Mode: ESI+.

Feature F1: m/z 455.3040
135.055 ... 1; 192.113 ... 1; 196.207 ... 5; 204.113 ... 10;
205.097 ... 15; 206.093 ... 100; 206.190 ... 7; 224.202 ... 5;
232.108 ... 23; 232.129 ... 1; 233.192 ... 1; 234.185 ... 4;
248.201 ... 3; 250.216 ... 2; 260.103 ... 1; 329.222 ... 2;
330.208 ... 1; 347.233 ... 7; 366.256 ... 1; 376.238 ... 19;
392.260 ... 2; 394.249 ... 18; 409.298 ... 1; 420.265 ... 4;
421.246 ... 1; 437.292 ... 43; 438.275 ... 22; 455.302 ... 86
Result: Ion formula C26H39N4O3+; adduct and structure open. Retention 45.7 min.

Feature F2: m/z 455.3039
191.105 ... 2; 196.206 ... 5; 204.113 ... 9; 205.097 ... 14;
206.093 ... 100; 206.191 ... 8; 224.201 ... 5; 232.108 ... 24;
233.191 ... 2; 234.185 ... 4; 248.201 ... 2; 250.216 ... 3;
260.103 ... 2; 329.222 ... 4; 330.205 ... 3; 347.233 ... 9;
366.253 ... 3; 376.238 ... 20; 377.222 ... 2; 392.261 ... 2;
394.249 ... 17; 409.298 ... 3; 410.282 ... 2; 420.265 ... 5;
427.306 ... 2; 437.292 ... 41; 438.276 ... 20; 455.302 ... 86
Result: Ion formula C26H39N4O3+; adduct and structure open. Retention 45.8 min.

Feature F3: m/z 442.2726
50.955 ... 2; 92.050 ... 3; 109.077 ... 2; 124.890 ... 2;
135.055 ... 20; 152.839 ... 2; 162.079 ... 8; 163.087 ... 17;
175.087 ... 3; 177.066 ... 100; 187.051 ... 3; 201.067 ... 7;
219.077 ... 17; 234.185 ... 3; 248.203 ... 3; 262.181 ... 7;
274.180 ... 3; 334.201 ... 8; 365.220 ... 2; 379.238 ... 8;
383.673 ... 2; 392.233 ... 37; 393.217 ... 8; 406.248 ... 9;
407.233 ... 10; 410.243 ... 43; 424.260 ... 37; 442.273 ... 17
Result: Tentative composition C25H36N3O4+. A better scan would help confirm this. Retention 45.9 min.

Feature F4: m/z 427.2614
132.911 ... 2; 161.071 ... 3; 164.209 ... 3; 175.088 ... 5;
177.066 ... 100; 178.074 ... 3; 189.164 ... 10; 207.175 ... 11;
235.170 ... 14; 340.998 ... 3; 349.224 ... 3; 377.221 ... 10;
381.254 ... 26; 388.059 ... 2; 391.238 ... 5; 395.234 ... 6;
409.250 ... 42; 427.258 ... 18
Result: Tentative composition C25H35N2O4+. Estimated probability 0.57. Retention 45.8 min.
Peak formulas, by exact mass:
- 175.088 C10H11N2O+
- 177.066 C9H9N2O2+
- 189.164 C14H21+
- 207.175 C14H23O+
- 235.170 C15H23O2+ (loss of C10H12N2O2)
- 381.254 C24H33N2O2+ (loss of CH2O2)
- 395.234 C24H31N2O3+ (loss of CH4O)
- 409.250 C25H33N2O3+ (loss of H2O)
- 427.258 C25H35N2O4+ (precursor)

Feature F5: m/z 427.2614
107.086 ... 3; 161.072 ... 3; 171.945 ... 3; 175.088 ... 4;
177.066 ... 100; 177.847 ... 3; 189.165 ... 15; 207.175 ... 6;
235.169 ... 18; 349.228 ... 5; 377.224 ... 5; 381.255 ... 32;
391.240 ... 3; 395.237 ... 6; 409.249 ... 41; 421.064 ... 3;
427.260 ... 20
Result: Tentative composition C25H35N2O4+. Estimated probability 0.57. Retention 45.8 min.
Peak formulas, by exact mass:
- 177.066 C9H9N2O2+
- 189.165 C14H21+
- 207.175 C14H23O+
- 377.224 C24H29N2O2+ (loss of CH6O2)
- 381.255 C24H33N2O2+ (loss of CH2O2)
- 409.249 C25H33N2O3+ (loss of H2O)
- 427.260 C25H35N2O4+ (precursor)

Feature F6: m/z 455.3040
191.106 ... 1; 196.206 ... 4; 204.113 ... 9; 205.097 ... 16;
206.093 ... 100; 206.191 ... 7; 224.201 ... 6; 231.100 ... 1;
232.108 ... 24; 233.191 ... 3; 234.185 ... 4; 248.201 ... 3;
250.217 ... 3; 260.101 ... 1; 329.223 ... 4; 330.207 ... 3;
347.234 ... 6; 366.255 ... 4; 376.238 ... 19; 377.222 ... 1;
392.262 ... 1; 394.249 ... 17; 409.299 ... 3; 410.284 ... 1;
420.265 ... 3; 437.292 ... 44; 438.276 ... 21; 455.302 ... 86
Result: Ion formula C26H39N4O3+; adduct and structure open. Retention 45.7 min.

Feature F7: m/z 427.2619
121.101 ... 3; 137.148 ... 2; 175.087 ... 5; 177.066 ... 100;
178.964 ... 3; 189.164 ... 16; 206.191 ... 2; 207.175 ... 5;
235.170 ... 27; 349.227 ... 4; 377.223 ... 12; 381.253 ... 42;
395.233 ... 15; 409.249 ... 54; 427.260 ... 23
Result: Tentative composition C25H35N2O4+. Estimated probability 0.57. Retention 45.7 min.
Peak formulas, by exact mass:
- 175.087 C10H11N2O+
- 177.066 C9H9N2O2+
- 189.164 C14H21+
- 207.175 C14H23O+
- 377.223 C24H29N2O2+ (loss of CH6O2)
- 409.249 C25H33N2O3+ (loss of H2O)
- 427.260 C25H35N2O4+ (precursor)

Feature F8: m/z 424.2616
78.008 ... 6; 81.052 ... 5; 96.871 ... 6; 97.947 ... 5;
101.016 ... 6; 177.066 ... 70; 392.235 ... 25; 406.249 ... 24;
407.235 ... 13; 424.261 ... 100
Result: Tentative composition C25H34N3O3+. Another ion of the same compound would help confirm this. Retention 45.9 min.

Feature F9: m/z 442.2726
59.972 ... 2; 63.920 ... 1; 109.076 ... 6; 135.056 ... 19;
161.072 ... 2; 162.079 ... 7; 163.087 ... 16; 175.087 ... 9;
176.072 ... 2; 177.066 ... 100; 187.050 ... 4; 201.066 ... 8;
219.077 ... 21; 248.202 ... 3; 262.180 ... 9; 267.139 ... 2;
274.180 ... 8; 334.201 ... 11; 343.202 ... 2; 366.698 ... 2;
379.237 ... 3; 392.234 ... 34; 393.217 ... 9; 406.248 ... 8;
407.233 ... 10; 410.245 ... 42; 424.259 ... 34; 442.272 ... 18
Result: Tentative composition C25H36N3O4+. Estimated probability 0.59. Retention 45.8 min.
Peak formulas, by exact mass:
- 109.076 C6H9N2+
- 135.056 C7H7N2O+
- 163.087 C9H11N2O+
- 175.087 C10H11N2O+
- 177.066 C9H9N2O2+
- 219.077 C11H11N2O3+
- 410.245 C24H32N3O3+ (loss of CH4O)
- 442.272 C25H36N3O4+ (precursor)

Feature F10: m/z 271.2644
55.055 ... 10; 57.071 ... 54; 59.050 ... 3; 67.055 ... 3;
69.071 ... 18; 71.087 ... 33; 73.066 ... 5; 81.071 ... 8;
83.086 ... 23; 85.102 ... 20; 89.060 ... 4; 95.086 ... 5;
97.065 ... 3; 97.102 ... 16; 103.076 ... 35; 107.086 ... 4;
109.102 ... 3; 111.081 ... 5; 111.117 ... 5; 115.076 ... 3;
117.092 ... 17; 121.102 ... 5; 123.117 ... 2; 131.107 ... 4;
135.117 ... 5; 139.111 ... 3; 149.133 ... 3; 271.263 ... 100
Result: Fragments with one fitting formula: 117.092 C6H13O2+, 111.117 C8H15+, 103.076 C5H11O2+, 97.102 C7H13+, 89.060 C4H9O2+, 85.102 C6H13+, 83.086 C6H11+, 73.066 C4H9O+, 71.087 C5H11+, 69.071 C5H9+, 67.055 C5H7+, 55.055 C4H7+. Retention 45.8 min.

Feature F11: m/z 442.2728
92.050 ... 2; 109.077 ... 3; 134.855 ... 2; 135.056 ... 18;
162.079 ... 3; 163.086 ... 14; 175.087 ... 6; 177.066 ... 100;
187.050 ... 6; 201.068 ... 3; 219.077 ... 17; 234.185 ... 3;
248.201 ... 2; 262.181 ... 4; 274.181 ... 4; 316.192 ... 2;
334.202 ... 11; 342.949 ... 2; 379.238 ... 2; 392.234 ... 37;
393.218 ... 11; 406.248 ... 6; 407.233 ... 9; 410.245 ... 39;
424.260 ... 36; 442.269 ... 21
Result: Tentative composition C25H36N3O4+. Estimated probability 0.59. Retention 45.8 min.
Peak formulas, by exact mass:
- 135.056 C7H7N2O+
- 175.087 C10H11N2O+
- 177.066 C9H9N2O2+
- 187.050 C10H7N2O2+
- 219.077 C11H11N2O3+
- 410.245 C24H32N3O3+ (loss of CH4O)
- 442.269 C25H36N3O4+ (precursor)

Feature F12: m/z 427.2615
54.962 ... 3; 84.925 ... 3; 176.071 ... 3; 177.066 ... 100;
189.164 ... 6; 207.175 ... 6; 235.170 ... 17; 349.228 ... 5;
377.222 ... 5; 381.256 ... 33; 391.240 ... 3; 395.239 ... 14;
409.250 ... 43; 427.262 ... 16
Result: Tentative composition C25H35N2O4+. Retention 45.9 min.

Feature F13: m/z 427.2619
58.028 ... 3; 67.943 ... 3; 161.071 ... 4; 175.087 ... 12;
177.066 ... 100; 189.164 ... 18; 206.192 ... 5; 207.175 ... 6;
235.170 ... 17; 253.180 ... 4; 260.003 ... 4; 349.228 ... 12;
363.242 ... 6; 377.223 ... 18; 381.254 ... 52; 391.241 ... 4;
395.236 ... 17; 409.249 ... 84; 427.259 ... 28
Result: Tentative composition C25H35N2O4+. Estimated probability 0.57. Retention 45.7 min.
Peak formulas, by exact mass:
- 161.071 C9H9N2O+
- 175.087 C10H11N2O+
- 177.066 C9H9N2O2+
- 189.164 C14H21+
- 206.192 C14H24N+
- 207.175 C14H23O+
- 349.228 C20H31NO4+•
- 377.223 C24H29N2O2+ (loss of CH6O2)
- 381.254 C24H33N2O2+ (loss of CH2O2)
- 395.236 C24H31N2O3+ (loss of CH4O)
- 427.259 C25H35N2O4+ (precursor)

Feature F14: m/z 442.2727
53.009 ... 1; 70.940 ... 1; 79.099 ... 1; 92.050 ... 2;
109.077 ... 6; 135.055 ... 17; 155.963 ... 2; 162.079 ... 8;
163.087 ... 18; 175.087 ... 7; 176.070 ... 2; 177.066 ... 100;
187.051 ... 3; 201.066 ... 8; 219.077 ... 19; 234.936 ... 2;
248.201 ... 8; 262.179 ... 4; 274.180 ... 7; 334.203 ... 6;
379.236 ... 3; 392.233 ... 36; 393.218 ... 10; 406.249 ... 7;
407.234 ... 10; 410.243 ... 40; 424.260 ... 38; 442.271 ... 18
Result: Ion formula C25H36N3O4+; adduct and structure open. A better scan would help confirm this. Estimated probability 0.92. Retention 45.8 min.
Peak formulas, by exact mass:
- 109.077 C6H9N2+
- 135.055 C7H7N2O+
- 175.087 C10H11N2O+
- 177.066 C9H9N2O2+
- 219.077 C11H11N2O3+
- 334.203 C19H28NO4+ (loss of C6H8N2)
- 393.218 C24H29N2O3+ (loss of CH7NO)
- 407.234 C25H31N2O3+ (loss of H2O + NH3)
- 442.271 C25H36N3O4+ (precursor)

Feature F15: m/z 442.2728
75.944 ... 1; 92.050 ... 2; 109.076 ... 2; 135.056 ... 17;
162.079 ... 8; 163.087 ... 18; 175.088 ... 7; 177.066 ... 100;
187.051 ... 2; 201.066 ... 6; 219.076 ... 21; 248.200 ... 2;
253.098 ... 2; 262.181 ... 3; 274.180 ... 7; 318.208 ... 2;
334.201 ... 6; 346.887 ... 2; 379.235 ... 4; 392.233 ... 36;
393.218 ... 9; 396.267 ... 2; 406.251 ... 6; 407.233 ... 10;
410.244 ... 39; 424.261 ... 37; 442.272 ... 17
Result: Tentative composition C25H36N3O4+. Estimated probability 0.59. Retention 45.8 min.
Peak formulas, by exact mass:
- 135.056 C7H7N2O+
- 163.087 C9H11N2O+
- 175.088 C10H11N2O+
- 177.066 C9H9N2O2+
- 201.066 C11H9N2O2+
- 393.218 C24H29N2O3+ (loss of CH7NO)
- 406.251 C25H32N3O2+ (loss of 2 H2O)
- 424.261 C25H34N3O3+ (loss of H2O)
- 442.272 C25H36N3O4+ (precursor)

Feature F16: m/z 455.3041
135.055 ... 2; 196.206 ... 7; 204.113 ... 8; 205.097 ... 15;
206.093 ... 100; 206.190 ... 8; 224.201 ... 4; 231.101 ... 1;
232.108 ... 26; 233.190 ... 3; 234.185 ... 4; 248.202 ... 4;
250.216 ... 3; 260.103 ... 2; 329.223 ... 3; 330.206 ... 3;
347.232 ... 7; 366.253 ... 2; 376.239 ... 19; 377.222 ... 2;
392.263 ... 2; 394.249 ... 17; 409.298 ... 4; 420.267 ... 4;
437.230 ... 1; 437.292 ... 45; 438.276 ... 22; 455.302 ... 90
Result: Ion formula C26H39N4O3+; adduct and structure open. Retention 45.7 min.

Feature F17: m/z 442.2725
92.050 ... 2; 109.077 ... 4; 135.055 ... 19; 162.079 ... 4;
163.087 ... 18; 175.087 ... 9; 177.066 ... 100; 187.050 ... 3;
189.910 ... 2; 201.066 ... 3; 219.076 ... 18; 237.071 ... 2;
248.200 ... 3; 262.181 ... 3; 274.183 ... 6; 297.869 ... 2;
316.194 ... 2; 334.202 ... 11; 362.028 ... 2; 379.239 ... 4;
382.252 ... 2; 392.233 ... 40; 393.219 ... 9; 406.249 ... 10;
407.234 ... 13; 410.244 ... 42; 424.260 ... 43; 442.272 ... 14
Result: Ion formula C25H36N3O4+; adduct and structure open. A better scan would help confirm this. Estimated probability 0.92. Retention 45.9 min.
Peak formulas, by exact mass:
- 135.055 C7H7N2O+
- 163.087 C9H11N2O+
- 175.087 C10H11N2O+
- 177.066 C9H9N2O2+
- 274.183 C17H24NO2+ (loss of C8H12N2O2)
- 334.202 C19H28NO4+ (loss of C6H8N2)
- 379.239 C24H31N2O2+ (loss of CH5NO2)
- 393.219 C24H29N2O3+ (loss of CH7NO)
- 407.234 C25H31N2O3+ (loss of H2O + NH3)
- 442.272 C25H36N3O4+ (precursor)

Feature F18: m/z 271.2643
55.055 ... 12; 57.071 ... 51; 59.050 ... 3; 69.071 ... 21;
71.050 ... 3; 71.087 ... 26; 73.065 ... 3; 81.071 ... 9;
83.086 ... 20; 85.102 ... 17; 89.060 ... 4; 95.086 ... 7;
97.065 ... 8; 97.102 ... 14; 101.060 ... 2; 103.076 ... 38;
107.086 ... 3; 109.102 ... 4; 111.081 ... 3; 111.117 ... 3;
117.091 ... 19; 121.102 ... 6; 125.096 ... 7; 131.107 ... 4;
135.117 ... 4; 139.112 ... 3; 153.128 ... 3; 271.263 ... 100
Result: Fragments with one fitting formula: 117.091 C6H13O2+, 111.117 C8H15+, 103.076 C5H11O2+, 97.102 C7H13+, 89.060 C4H9O2+, 85.102 C6H13+, 83.086 C6H11+, 73.065 C4H9O+, 71.087 C5H11+, 71.050 C4H7O+, 69.071 C5H9+, 59.050 C3H7O+. Retention 45.9 min.

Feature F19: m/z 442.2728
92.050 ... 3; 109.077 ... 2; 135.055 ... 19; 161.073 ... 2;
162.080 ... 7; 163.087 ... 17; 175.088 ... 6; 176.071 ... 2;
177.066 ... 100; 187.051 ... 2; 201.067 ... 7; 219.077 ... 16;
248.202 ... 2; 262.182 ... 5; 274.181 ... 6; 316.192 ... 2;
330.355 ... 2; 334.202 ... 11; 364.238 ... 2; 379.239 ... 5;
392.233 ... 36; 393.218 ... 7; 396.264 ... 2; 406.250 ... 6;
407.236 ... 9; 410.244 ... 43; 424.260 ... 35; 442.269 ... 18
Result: Tentative composition C25H36N3O4+. Estimated probability 0.59. Retention 45.7 min.
Peak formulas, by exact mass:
- 135.055 C7H7N2O+
- 163.087 C9H11N2O+
- 175.088 C10H11N2O+
- 177.066 C9H9N2O2+
- 201.067 C11H9N2O2+
- 262.182 C16H24NO2+ (loss of C9H12N2O2)
- 274.181 C17H24NO2+ (loss of C8H12N2O2)
- 379.239 C24H31N2O2+ (loss of CH5NO2)
- 393.218 C24H29N2O3+ (loss of CH7NO)
- 406.250 C25H32N3O2+ (loss of 2 H2O)
- 407.236 C25H31N2O3+ (loss of H2O + NH3)
- 424.260 C25H34N3O3+ (loss of H2O)
- 442.269 C25H36N3O4+ (precursor)

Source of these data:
Species: Streptomyces coelicolor
Instrument: Diones UltiMate 3000
Preparation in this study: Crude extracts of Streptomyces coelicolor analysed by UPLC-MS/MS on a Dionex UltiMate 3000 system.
Dataset: Streptomyces data August 2019
